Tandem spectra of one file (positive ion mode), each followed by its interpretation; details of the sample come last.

Spectrum(id=1, parentMz=688.3552, precursorCharge="1+", mass=np.array([121.1011,135.1170,145.1010,147.1172,148.9356,149.1319,159.1173,173.1330,283.2414,283.2699,336.9954,337.0314,337.0684,337.1513]), i=np.array([6.7,18.8,5.3,5.8,5.2,25.6,8.9,11.1,100.0,7.8,5.0,11.7,7.5,6.0]), ann=["C9H13+","C10H15+","C11H13+","C11H15+","","C11H17+","C12H15+","C13H17+","C21H31+","","","","","C14H25O9+"])
Ion C33H54NO14+, likely [M+NH4]+ of C33H50O14; structure open. Class: Steroids and steroid derivatives. A better scan would help confirm this. Elutes at 4.8 min.

Spectrum(id=2, parentMz=596.2361, precursorCharge="1+", mass=np.array([122.0601,146.0599,147.0436,158.0813,163.0864,173.0710,174.0545,186.0758,191.0814,204.0651,208.1071,213.0641,312.1312,411.1661]), i=np.array([68.7,26.6,48.8,30.3,19.4,17.4,36.5,100.0,59.5,66.5,48.3,9.4,15.0,11.4]), ann=["","","C9H7O2+","C7H12NO3+","","","C10H8NO2+","C8H12NO4+","","C11H10NO3+","","","","C20H27O9+"])
Ion formula probably C28H38NO13+. A better scan would help confirm this. Elutes at 4.2 min.

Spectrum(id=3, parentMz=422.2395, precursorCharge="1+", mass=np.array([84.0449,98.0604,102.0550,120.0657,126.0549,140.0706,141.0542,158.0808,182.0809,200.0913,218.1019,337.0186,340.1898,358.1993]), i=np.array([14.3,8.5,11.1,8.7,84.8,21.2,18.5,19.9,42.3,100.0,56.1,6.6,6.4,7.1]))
By mass alone: 120.0657 C4H10NO3+, 102.0550 C4H8NO2+, 98.0604 C5H8NO+, 84.0449 C4H6NO+. Candidate ion formulas, none certain: C19H36NO9+ (90% of fragment height). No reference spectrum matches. Elutes at 4.6 min.

Spectrum(id=4, parentMz=724.4248, precursorCharge="1+", mass=np.array([95.0857,147.1164,159.1165,161.1323,175.1481,201.1638,213.1637,215.1790,221.1527,229.1947,407.3311,417.3138,435.3246,453.3358]), i=np.array([15.1,7.5,6.5,8.5,7.9,13.8,7.3,7.9,7.4,14.8,7.2,7.8,100.0,21.5]), ann=["C7H11+","C11H15+","C12H15+","C12H17+","C13H19+","C15H21+","C16H21+","C16H23+","C14H21O2+","C17H25+","C29H43O+","","C30H43O2+","C30H45O3+"])
Ion formula probably C38H62NO12+. Elutes at 6.3 min.
Structure candidates for C38H58O12 [M+NH4]+, most likely first: CC(=O)OC(C)(C)C1OC23OC1CC(C)C2C1(C)CCC24CC25CCC(OC(=O)OC2C(O)COC(O)C2O)C(C)(C)C5CCC4C1(C)C3O 0.07; CC(=O)OC(C)(C)C1OC23OC1CC(C)C2C1(C)CCC24CC25CCC(OC(=O)OC2OCC(O)C(O)C2O)C(C)(C)C5CCC4C1(C)C3O 0.04; other 0.89

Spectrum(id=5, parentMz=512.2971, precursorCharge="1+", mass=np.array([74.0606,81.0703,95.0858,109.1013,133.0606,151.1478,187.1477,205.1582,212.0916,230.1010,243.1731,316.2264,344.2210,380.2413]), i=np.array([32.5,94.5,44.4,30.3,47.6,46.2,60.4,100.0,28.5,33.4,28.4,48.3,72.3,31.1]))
Candidate ion formulas, none certain: C25H42N3O8+ (91% of fragment height). Top candidate: [M+H]+ of C25H41N3O8. Under C25H42N3O8+: fragment formulas: 344.2210 C21H30NO3+, 316.2264 C20H30NO2+, 212.0916 C10H14NO4+, 205.1582 C14H21O+, 187.1477 C14H19+, 151.1478 C11H19+, 133.0606 C4H9N2O3+, 109.1013 C8H13+, 95.0858 C7H11+, 81.0703 C6H9+, 74.0606 C3H8NO+. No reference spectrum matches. Elutes at 5.4 min.

Spectrum(id=6, parentMz=517.1716, precursorCharge="1+", mass=np.array([201.0541,225.0762,245.0429,291.0646,295.0957,297.1116,323.0908,337.0066,337.0473,369.0971,397.1287,425.1232,499.2790,517.1683]), i=np.array([6.4,6.5,6.4,8.1,4.7,8.2,100.0,7.8,8.0,5.1,5.7,36.0,4.9,36.2]), ann=["C12H9O3+","C11H13O5+","","C18H11O4+","C18H15O4+","C18H17O4+","C19H15O5+","","","C20H17O7+","C22H21O7+","C23H21O8+ loss of C3H8O3","","C26H29O11+ (precursor)"])
Ion formula probably C26H29O11+. A better scan would help confirm this. Elutes at 4.4 min.

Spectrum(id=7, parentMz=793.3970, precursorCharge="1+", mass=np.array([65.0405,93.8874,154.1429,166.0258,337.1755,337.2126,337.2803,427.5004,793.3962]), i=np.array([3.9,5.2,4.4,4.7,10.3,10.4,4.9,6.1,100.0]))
The ion is C39H62NaO15+. This ion alone may not settle the call. Elutes at 6.7 min.

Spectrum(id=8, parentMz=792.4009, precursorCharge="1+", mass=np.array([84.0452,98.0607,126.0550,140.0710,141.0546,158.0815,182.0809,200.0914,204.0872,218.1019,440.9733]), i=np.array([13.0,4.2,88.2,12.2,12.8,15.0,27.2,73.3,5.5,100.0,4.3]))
By mass alone: 158.0815 C7H12NO3+, 140.0710 C7H10NO2+, 84.0452 C4H6NO+. No formula scored well. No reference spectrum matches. Elutes at 6.2 min.

Spectrum(id=9, parentMz=429.2999, precursorCharge="1+", mass=np.array([69.0703,115.0754,125.0965,143.0853,249.1629,267.1743,285.1841,303.1930,315.2298,337.1600,337.1962,393.2776,411.2893,429.2986]), i=np.array([9.0,6.6,9.7,9.8,11.5,7.2,51.6,8.4,27.6,8.9,9.9,7.2,61.7,100.0]), ann=["C5H9+","C6H11O2+","C8H13O+","C11H11+","","C19H23O+","C19H25O2+","","","","","C27H37O2+ loss of 2 H2O","C27H39O3+ loss of H2O","C27H41O4+ (precursor)"])
Ion C27H41O4+, likely [M+H]+ of C27H40O4; structure open. Elutes at 6.7 min.

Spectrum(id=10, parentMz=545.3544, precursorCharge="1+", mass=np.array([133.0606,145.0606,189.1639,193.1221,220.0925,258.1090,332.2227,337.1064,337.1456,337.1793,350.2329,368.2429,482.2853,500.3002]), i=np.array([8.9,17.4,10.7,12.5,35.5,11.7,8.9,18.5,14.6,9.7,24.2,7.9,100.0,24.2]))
By mass alone: 145.0606 C5H9N2O3+. No formula scored well. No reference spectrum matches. Elutes at 6.1 min.

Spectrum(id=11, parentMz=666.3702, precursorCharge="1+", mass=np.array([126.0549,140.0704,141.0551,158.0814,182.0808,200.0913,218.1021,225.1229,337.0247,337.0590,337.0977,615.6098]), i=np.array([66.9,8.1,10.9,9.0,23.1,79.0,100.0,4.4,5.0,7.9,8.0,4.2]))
By mass alone: 158.0814 C7H12NO3+, 141.0551 C7H9O3+. No formula scored well. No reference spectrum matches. Elutes at 5.1 min.

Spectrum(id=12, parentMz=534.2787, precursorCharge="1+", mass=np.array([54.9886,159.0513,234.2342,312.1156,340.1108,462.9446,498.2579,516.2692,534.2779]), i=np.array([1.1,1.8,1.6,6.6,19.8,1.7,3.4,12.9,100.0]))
Mass differences fit H2O to 516.2692, 2 H2O to 498.2579. Candidate ion formulas, none certain: C31H40N3O3S+ (79% of fragment height). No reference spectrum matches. Elutes at 6.0 min.

Spectrum(id=13, parentMz=451.3203, precursorCharge="1+", mass=np.array([93.0699,95.0858,121.1007,161.1323,185.1324,213.1626,229.1588,231.1738,245.1899,337.2136,405.3132,415.2987,433.3098,451.3193]), i=np.array([8.2,17.2,8.7,8.0,9.8,9.1,6.8,35.9,15.9,27.5,15.3,9.5,50.3,100.0]), ann=["C7H9+","C7H11+","C9H13+","C12H17+","C14H17+","","C16H21O+","C16H23O+","C17H25O+","","","C30H39O+ loss of 2 H2O","C30H41O2+ loss of H2O","C30H43O3+ (precursor)"])
Ion formula probably C30H43O3+. Elutes at 6.9 min.
Structure candidates, most likely first: ganoderic acid TR 1, CC(=CCCC(C)C1CC(O)C2(C)C3=CCC4C(C)(C)C(=O)CCC4(C)C3=CCC12C)C(=O)O as [M+H-H2O]+ 0.30; Tyromycic acid F, C=C1C(C(C)CCC=C(C)C(=O)O)CCC2(C)C3=CCC4C(C)(C)C(=O)CCC4(C)C3=CC12 as [M+H]+ 0.05; other 0.65

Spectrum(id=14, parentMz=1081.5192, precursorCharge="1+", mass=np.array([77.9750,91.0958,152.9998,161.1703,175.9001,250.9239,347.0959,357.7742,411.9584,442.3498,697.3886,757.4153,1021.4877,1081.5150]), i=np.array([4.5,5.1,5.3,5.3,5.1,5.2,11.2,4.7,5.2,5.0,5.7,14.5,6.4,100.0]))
Ion formula probably C52H82NaO22+. Elutes at 5.5 min.

Spectrum(id=15, parentMz=494.2858, precursorCharge="1+", mass=np.array([74.0606,76.0398,133.0606,137.1323,159.0757,187.1486,191.1063,234.1089,261.1847,316.2283,318.2070,344.2206,362.2315,432.2488]), i=np.array([59.1,23.2,100.0,21.8,19.8,13.9,93.4,24.1,43.8,15.1,14.0,17.4,64.9,20.5]), ann=["C3H8NO+","C2H6NO2+","C4H9N2O3+","C10H17+","C6H11N2O3+","C14H19+","C12H15O2+","C8H16N3O5+","C17H25O2+","C20H30NO2+","C19H28NO3+","","C21H32NO4+","C23H34N3O5+ loss of C2H6O2"])
Ion formula probably C25H40N3O7+. Elutes at 6.6 min.

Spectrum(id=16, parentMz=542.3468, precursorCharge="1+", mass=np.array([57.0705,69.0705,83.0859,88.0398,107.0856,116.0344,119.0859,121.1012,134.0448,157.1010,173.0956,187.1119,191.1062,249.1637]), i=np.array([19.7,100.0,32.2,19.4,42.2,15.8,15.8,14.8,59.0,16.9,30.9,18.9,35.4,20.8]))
Candidate ion formulas, none certain: C32H48NO6+ (100% of fragment height). Under C32H48NO6+: peaks explained: 249.1637 C19H21+, 191.1062 C12H15O2+, 187.1119 C13H15O+, 173.0956 C12H13O+, 157.1010 C12H13+, 134.0448 C4H8NO4+, 121.1012 C9H13+, 119.0859 C9H11+, 116.0344 C4H6NO3+, 107.0856 C8H11+, 88.0398 C3H6NO2+, 83.0859 C6H11+, 69.0705 C5H9+, 57.0705 C4H9+. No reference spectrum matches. Elutes at 7.6 min.

Spectrum(id=17, parentMz=570.2800, precursorCharge="1+", mass=np.array([120.9665,164.0080,337.1878,337.2264,411.3764,427.5134,429.2602,447.2693,527.2362,570.2797]), i=np.array([4.2,4.1,6.0,7.0,4.5,5.0,100.0,17.1,25.6,34.2]), ann=["","C2H8NNaO4P+","","","","","C24H38NaO5+","","C24H41NaO9P+ loss of C2H5N","C26H46NNaO9P+ (precursor)"])
Ion C26H46NNaO9P+, likely [M+Na]+ of C26H46NO9P; structure open. Elutes at 6.9 min.
Structure candidates for C26H46NO9P [M+Na]+, most likely first: AKML D, CC1CCCC=CCCCCCCCCC(O)C(O)C2OC2C(OP(=O)(O)OCCN)CC=CC(=O)O1 0.34; other 0.66

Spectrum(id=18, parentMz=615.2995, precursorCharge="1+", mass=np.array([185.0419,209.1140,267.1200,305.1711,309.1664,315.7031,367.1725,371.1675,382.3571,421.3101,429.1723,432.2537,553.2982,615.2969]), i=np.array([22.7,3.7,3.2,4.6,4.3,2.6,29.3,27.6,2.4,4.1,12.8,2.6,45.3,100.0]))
Candidate ion formulas, none certain: C28H48NaO13+ (80% of fragment height). Top candidate: [M+Na]+ of C28H48O13. Under C28H48NaO13+: fragment formulas: 553.2982 C27H46NaO10+, 429.1723 C18H30NaO10+, 371.1675 C16H28NaO8+, 367.1725 C17H28NaO7+, 309.1664 C15H26NaO5+, 305.1711 C16H26NaO4+, 267.1200 C12H20NaO5+, 209.1140 C10H18NaO3+, 185.0419 C6H10NaO5+. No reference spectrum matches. Elutes at 5.8 min.

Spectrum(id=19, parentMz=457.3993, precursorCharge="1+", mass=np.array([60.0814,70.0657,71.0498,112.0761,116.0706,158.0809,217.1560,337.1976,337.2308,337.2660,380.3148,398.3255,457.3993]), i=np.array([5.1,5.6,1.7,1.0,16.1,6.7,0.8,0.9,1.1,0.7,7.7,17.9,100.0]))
Mass differences fit C3H9N to 398.3255. Candidate ion formulas, none certain: C26H53N2O4+ (84% of fragment height). Top candidate: [M+H]+ of C26H52N2O4. Under C26H53N2O4+: main product ions: 398.3255 C23H44NO4+, 380.3148 C23H42NO3+, 217.1560 C10H21N2O3+, 158.0809 C7H12NO3+, 116.0706 C5H10NO2+, 112.0761 C6H10NO+, 71.0498 C4H7O+, 70.0657 C4H8N+, 60.0814 C3H10N+. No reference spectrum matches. Elutes at 7.4 min.

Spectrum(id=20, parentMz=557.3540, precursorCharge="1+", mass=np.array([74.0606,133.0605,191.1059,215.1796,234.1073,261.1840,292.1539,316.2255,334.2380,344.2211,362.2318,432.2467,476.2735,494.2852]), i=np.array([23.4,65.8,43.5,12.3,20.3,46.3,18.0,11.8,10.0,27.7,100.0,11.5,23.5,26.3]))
By mass alone: 74.0606 C3H8NO+. No formula scored well. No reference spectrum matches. Elutes at 6.6 min.

Spectrum(id=21, parentMz=496.3008, precursorCharge="1+", mass=np.array([74.0606,133.0607,153.0657,158.0810,189.1633,207.1734,228.0974,272.1237,318.2420,336.2526,346.2377,364.2476,452.2748,496.3009]), i=np.array([20.5,14.5,22.7,12.8,17.1,9.8,35.4,15.3,21.6,15.4,15.5,48.5,100.0,62.3]), ann=["C3H8NO+","C4H9N2O3+","C7H9N2O2+","C7H12NO3+","C14H21+","","C9H14N3O4+","C11H18N3O5+","C20H32NO2+","C20H34NO3+","C21H32NO3+","C21H34NO4+","C23H38N3O6+ loss of C2H4O","C25H42N3O7+ (precursor)"])
Ion formula probably C25H42N3O7+. This ion alone may not settle the call. Elutes at 6.3 min.

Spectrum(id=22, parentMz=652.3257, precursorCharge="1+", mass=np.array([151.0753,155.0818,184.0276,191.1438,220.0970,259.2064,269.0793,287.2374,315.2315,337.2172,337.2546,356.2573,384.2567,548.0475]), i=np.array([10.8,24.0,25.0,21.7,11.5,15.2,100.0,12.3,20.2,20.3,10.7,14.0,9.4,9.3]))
By mass alone: 155.0818 C7H11N2O2+. No formula scored well. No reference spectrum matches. Elutes at 7.2 min.

Spectrum(id=23, parentMz=482.2861, precursorCharge="1+", mass=np.array([60.0451,109.1013,119.0855,133.0603,189.1633,207.1735,228.0975,258.1080,304.2266,322.2381,332.2214,350.2316,464.2748,482.2855]), i=np.array([15.2,14.4,16.7,25.0,21.8,16.1,23.6,69.6,23.5,17.7,17.0,58.6,18.9,100.0]), ann=["C2H6NO+","C8H13+","C9H11+","C4H9N2O3+","C14H21+","","C9H14N3O4+","C10H16N3O5+","C19H30NO2+","C19H32NO3+","C20H30NO3+","C20H32NO4+","C24H38N3O6+ loss of H2O","C24H40N3O7+ (precursor)"])
Ion formula probably C24H40N3O7+. Elutes at 6.1 min.

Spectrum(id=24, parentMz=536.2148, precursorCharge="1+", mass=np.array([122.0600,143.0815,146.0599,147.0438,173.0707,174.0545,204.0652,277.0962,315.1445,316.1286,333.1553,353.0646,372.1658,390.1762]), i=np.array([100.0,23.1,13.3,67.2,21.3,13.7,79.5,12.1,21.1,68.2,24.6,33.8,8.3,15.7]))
By mass alone: 143.0815 C6H11N2O2+. No formula scored well. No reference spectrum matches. Elutes at 4.2 min.

Spectrum(id=25, parentMz=891.4324, precursorCharge="1+", mass=np.array([269.0632,343.0630,361.0735,493.3279,553.3491,891.4355]), i=np.array([4.7,8.6,77.1,14.6,100.0,9.0]), ann=["C10H14NaO7+","C12H16NaO10+","C12H18NaO11+","C30H46NaO4+","C32H50NaO6+","C44H68NaO17+ (precursor)"])
Ion C44H68NaO17+, likely [M+Na]+ of C44H68O17; structure open. Elutes at 5.8 min.
Structure candidates for C44H68O17 [M+Na]+, most likely first: CC(=O)OC1CC(C)(C(=O)O)CC2C3=CCC4C5(C)CCC(OC6OC(C(=O)O)C(O)C(O)C6OC6OC(CO)C(O)C(O)C6O)C(C)(CO)C5CCC4(C)C3(C)CCC12C (in silico) 0.12; other 0.88

Spectrum(id=26, parentMz=489.1390, precursorCharge="1+", mass=np.array([89.9567,97.9807,103.0390,123.0057,269.0795,295.0595,336.9994,337.0363,369.0970,397.0902,427.2488,489.1373]), i=np.array([5.4,5.4,6.3,4.8,9.7,100.0,10.5,14.7,9.6,44.2,6.7,28.1]), ann=["","","C4H7O3+","","","C17H11O5+","","","C20H17O7+","C21H17O8+ loss of C3H8O3","","C24H25O11+ (precursor)"])
Ion C24H25O11+, likely [M+H]+ of C24H24O11; structure open. Elutes at 3.6 min.

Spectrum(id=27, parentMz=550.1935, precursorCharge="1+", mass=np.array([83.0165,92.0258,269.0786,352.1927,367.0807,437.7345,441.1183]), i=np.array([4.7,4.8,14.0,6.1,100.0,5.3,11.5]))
The ion is C26H32NO12+. A better scan would help confirm this. Some main peaks are unassigned, so the spectrum may be mixed. Elutes at 4.7 min.

Spectrum(id=28, parentMz=889.4178, precursorCharge="1+", mass=np.array([78.0657,157.1620,337.1733,337.2240,337.2876,520.7935,653.3625,713.3850,716.2067,745.7224,889.4215]), i=np.array([4.2,4.4,14.4,6.3,5.1,4.9,17.9,100.0,5.3,10.5,16.5]), ann=["","","","C16H33O7+","","","C27H57O17+","C38H58NaO11+","","","C44H66NaO17+ (precursor)"])
Ion C44H66NaO17+, likely [M+Na]+ of C44H66O17; structure open. This ion alone may not settle the call. Elutes at 6.8 min.

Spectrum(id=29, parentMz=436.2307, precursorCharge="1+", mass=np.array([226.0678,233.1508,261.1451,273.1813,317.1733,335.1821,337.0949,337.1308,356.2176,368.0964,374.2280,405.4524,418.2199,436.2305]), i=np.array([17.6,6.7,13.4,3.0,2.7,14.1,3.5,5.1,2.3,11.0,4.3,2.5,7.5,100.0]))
Mass differences fit H2O to 418.2199, C8H13NO5 to 233.1508. Candidate ion formulas, none certain: C21H35NNaO7+ (65% of fragment height). Top candidate: [M+Na]+ of C21H35NO7. Under C21H35NNaO7+: fragments: 418.2199 C21H33NNaO6+, 335.1821 C17H28NaO5+, 317.1733 C17H26NaO4+, 261.1451 C14H22NaO3+, 233.1508 C13H22NaO2+, 226.0678 C8H13NNaO5+. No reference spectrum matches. Elutes at 6.1 min.

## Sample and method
Organism: Neoregelia carolinae
Acquired on: Orbitrap Fusion
Study design: Survey of n-butanol extracts of many plant species and tissues (leaf, stem, flower) collected from a botanical garden, analysed by LC-MS/MS for plant peptides and metabolites. Each species and tissue is mostly a single extract, so the design does not support matched comparisons.
Setting: botanical garden, adult live plants
Material: stem
Project: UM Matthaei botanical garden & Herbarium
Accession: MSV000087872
